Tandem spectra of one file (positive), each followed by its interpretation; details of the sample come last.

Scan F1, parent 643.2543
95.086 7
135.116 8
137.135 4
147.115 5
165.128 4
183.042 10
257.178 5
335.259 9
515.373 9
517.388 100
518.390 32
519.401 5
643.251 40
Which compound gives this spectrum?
Fragments with one fitting formula: 135.116 C10H15+, 95.086 C7H11+. Elutes at 8.9 min.

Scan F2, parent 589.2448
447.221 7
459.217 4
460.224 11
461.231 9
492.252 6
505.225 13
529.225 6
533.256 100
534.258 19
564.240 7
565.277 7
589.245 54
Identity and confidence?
Candidate ion formulas, none certain: C29H42NaO9S+ (78% of fragment height). Elutes at 8.8 min.

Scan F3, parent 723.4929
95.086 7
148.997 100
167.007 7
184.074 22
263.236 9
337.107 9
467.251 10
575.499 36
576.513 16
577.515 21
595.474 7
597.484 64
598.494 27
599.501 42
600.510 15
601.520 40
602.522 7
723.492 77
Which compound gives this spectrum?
Ion formula probably C39H73NaO8P+. Another ion of the same compound would help confirm this. Elutes at 8.9 min.
Peak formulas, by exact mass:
m/z 95.086 C7H11+
m/z 148.997 C2H7NaO4P+
m/z 184.074 C9H12O4+•
m/z 263.236 C18H31O+
m/z 576.513 C37H68O4+•
m/z 577.515 C35H70NaO4+
m/z 598.494 C37H67NaO4+•
m/z 599.501 C37H68NaO4+
m/z 723.492 C39H73NaO8P+ precursor

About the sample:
Source given for the study: food metagenome
MS platform: maXis
Preparation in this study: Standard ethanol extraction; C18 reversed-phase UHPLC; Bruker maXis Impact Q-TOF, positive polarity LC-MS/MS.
Run details: method: C18 RP-UHPLC, positive mode LC-MS/MS, Bruker maXis Impact; extract: ethanol; material: arugula
Title: GFOP - Food - Plate2 fruit vegetable
Repository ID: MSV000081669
